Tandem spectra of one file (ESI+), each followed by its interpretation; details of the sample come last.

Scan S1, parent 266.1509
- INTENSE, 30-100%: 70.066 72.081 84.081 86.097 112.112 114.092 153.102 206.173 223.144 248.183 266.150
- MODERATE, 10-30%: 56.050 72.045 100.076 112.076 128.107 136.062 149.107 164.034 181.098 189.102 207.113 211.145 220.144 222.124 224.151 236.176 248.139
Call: Formula candidates: C13H20N3O3+ (75% of fragment height). The first would be C13H19N3O3 as [M+H]+. If C13H20N3O3+: assigned ions: 248.139 C13H18N3O2+, 223.144 C12H19N2O2+, 222.124 C11H16N3O2+, 220.144 C12H18N3O+, 211.145 C11H19N2O2+, 207.113 C11H15N2O2+, 189.102 C11H13N2O+, 181.098 C9H13N2O2+, 153.102 C8H13N2O+, 149.107 C9H13N2+, 128.107 C7H14NO+, 114.092 C6H12NO+, 112.112 C7H14N+, 112.076 C6H10NO+, 100.076 C5H10NO+, 86.097 C5H12N+, 84.081 C5H10N+, 72.081 C4H10N+, 72.045 C3H6NO+, 70.066 C4H8N+, 56.050 C3H6N+. Eluted at 249 s.

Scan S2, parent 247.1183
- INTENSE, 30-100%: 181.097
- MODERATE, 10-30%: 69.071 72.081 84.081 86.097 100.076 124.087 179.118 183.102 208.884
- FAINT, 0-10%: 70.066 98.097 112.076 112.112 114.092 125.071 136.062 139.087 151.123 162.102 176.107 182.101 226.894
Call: Formula candidates: C12H15N4O2+ (80% of fragment height). Precursor loses CH2O2 + H2O to 183.102. By mass alone: 151.123 C9H15N2+, 125.071 C6H9N2O+, 124.087 C6H10N3+, 114.092 C6H12NO+, 112.076 C6H10NO+, 100.076 C5H10NO+, 98.097 C6H12N+, 86.097 C5H12N+, 84.081 C5H10N+, 72.081 C4H10N+, 70.066 C4H8N+, 69.071 C5H9+. Eluted at 247 s.

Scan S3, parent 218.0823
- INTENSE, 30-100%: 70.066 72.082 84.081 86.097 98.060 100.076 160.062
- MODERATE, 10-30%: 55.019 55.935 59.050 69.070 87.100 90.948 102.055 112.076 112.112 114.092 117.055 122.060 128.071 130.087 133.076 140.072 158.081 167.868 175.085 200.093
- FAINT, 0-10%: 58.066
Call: By mass alone: 122.060 C7H8NO+, 112.076 C6H10NO+, 98.060 C5H8NO+, 70.066 C4H8N+, 69.070 C5H9+, 59.050 C3H7O+, 55.019 C3H3O+. Eluted at 249 s.

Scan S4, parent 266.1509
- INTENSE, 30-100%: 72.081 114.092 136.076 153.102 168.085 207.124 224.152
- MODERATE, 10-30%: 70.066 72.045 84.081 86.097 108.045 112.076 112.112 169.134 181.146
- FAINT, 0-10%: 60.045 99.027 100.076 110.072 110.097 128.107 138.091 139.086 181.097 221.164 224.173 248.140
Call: By mass alone: 169.134 C9H17N2O+, 153.102 C8H13N2O+, 136.076 C8H10NO+, 114.092 C6H12NO+, 112.112 C7H14N+, 112.076 C6H10NO+, 110.072 C5H8N3+, 108.045 C6H6NO+, 100.076 C5H10NO+, 86.097 C5H12N+, 84.081 C5H10N+, 72.081 C4H10N+, 72.045 C3H6NO+, 70.066 C4H8N+, 60.045 C2H6NO+. Eluted at 247 s.

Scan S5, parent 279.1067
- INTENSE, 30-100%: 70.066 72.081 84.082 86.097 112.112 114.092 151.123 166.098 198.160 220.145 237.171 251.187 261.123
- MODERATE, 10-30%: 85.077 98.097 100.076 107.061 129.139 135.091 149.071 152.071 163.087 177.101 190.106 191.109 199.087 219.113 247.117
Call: By mass alone: 166.098 C8H12N3O+, 114.092 C6H12NO+, 107.061 C6H7N2+, 100.076 C5H10NO+, 98.097 C6H12N+, 86.097 C5H12N+, 85.077 C4H9N2+, 84.082 C5H10N+, 72.081 C4H10N+, 70.066 C4H8N+. Eluted at 247 s.

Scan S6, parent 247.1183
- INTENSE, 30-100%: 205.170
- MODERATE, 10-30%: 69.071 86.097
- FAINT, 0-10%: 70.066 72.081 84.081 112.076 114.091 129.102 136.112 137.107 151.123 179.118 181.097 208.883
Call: By mass alone: 151.123 C9H15N2+, 86.097 C5H12N+, 84.081 C5H10N+, 72.081 C4H10N+, 69.071 C5H9+. Eluted at 249 s.

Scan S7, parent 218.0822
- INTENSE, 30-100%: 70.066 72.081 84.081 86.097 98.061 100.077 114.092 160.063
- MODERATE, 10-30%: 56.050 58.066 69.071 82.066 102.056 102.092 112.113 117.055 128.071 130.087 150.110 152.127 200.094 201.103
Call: Ion formula probably C12H12NO3+. A better scan would help confirm this. Eluted at 249 s.

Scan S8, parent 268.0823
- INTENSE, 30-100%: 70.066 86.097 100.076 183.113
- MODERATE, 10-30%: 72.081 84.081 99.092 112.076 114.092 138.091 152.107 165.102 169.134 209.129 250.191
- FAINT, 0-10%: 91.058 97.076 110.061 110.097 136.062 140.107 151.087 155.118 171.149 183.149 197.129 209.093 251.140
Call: By mass alone: 136.062 C5H6N5+, 114.092 C6H12NO+, 112.076 C6H10NO+, 110.097 C7H12N+, 110.061 C6H8NO+, 100.076 C5H10NO+, 97.076 C5H9N2+, 84.081 C5H10N+, 72.081 C4H10N+, 70.066 C4H8N+. Eluted at 247 s.

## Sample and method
Sample origin: Caenorhabditis elegans
MS platform: Q Exactive HF
Method: MS2 acquisition: prm
Material: spent medium (exo-metabolome)
Genotype: wild type (N2)
Data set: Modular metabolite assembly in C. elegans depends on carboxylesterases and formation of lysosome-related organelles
